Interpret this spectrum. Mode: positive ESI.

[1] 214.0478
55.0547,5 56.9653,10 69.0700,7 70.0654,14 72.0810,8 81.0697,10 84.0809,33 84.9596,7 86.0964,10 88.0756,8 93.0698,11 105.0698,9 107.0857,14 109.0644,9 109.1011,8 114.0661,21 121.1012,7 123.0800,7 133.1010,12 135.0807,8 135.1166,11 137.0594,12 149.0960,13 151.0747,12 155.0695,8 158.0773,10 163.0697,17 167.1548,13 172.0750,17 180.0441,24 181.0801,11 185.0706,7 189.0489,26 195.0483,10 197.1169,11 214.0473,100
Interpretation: Ion formula probably C10H9NNaO3+. A better scan would help confirm this. Some main peaks are unassigned, so the spectrum may be mixed. Eluted at 2.0 min.

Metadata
Source: Mus musculus
Acquired on: Q Exactive
Study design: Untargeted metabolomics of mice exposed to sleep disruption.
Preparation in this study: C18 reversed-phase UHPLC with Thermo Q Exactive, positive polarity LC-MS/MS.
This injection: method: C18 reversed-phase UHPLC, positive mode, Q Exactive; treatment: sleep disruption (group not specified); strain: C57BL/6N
Study: ONR MouseStudy
